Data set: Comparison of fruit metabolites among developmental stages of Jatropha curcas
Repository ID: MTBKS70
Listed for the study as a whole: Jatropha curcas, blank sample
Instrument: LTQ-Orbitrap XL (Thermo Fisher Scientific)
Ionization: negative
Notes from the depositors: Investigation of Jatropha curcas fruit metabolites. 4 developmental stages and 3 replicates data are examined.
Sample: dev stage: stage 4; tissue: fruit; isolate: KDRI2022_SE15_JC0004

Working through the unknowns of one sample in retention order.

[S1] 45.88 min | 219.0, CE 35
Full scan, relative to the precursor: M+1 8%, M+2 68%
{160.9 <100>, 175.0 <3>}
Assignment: [M-H]- of C8H6Cl2O3; best candidate, uncertain: 2,4-Dichlorophenoxyacetic acid, O=C(O)COc1ccc(Cl)cc1Cl.

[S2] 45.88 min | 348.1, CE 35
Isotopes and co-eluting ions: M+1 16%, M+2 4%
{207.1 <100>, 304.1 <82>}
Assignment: Tentatively Ampicillin, CC1(C)SC2C(NC(=O)C(N)c3ccccc3)C(=O)N2C1C(=O)O or a related isomer (C16H19N3O4S, [M-H]-). This scan alone may not settle the call. Confidence 0.68.
Ranked candidates for C16H19N3O4S [M-H]-: Ampicillin, CC1(C)SC2C(NC(=O)C(N)c3ccccc3)C(=O)N2C1C(=O)O 0.68; Penicillin T, CC1(C)SC2C(NC(=O)Cc3ccc(N)cc3)C(=O)N2C1C(=O)O 0.03; none of these 0.29

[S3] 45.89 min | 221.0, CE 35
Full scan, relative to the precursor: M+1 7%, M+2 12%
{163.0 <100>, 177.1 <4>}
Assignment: Best ion formula, uncertain: C8H5Cl2O3-. The selected precursor is its M+2 isotope peak.

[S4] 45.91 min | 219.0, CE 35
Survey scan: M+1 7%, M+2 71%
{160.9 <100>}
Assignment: [M-H]- of C8H6Cl2O3; best candidate, uncertain: 2,4-Dichlorophenoxyacetic acid, O=C(O)COc1ccc(Cl)cc1Cl.

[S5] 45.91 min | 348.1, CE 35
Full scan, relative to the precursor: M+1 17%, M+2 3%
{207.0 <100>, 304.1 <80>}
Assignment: Tentatively Ampicillin, CC1(C)SC2C(NC(=O)C(N)c3ccccc3)C(=O)N2C1C(=O)O or a related isomer (C16H19N3O4S, [M-H]-). This scan alone may not settle the call. Confidence 0.68.
Ranked candidates for C16H19N3O4S [M-H]-: Ampicillin, CC1(C)SC2C(NC(=O)C(N)c3ccccc3)C(=O)N2C1C(=O)O 0.68; Penicillin T, CC1(C)SC2C(NC(=O)Cc3ccc(N)cc3)C(=O)N2C1C(=O)O 0.03; none of these 0.29

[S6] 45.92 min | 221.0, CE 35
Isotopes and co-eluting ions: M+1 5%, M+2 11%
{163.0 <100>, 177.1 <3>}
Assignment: Composition C8H5Cl2O3-; not identified further. The selected precursor is its M+2 isotope peak.

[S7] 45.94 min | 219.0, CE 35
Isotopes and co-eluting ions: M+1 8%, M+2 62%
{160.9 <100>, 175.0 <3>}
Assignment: Best ion formula, uncertain: C8H5Cl2O3-.

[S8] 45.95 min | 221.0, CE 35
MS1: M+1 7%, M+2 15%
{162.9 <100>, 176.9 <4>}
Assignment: Best ion formula, uncertain: C8H5Cl2O3-. The selected precursor is its M+2 isotope peak.

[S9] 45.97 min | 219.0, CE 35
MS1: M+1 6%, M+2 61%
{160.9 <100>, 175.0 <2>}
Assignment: Best ion formula, uncertain: C8H5Cl2O3-.

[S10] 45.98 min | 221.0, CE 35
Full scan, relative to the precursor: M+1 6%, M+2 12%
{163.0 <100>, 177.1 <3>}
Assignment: Composition C8H5Cl2O3-; not identified further. The selected precursor is its M+2 isotope peak.

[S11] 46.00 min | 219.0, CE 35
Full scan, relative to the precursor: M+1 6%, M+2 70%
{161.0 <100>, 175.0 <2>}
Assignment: Composition C8H5Cl2O3-; not identified further. This scan alone may not settle the call.

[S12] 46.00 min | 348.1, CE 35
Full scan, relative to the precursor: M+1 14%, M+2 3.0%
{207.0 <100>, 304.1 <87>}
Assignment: Tentatively Ampicillin, CC1(C)SC2C(NC(=O)C(N)c3ccccc3)C(=O)N2C1C(=O)O or a related isomer (C16H19N3O4S, [M-H]-). This scan alone may not settle the call. Confidence 0.54.
Ranked candidates for C16H19N3O4S [M-H]-: Ampicillin, CC1(C)SC2C(NC(=O)C(N)c3ccccc3)C(=O)N2C1C(=O)O 0.54; Penicillin T, CC1(C)SC2C(NC(=O)Cc3ccc(N)cc3)C(=O)N2C1C(=O)O 0.04; none of these 0.42

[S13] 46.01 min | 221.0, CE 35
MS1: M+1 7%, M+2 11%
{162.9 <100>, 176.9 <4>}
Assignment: Best ion formula, uncertain: C8H5Cl2O3-. The selected precursor is its M+2 isotope peak.

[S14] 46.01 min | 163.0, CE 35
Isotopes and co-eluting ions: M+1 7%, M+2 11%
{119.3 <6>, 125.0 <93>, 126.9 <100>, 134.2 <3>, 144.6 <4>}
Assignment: Best ion formula, uncertain: C6H3Cl2O-. The selected precursor is its M+2 isotope peak.

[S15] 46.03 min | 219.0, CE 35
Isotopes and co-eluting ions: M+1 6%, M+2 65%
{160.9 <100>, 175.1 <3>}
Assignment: Composition C8H5Cl2O3-; not identified further. This scan alone may not settle the call.
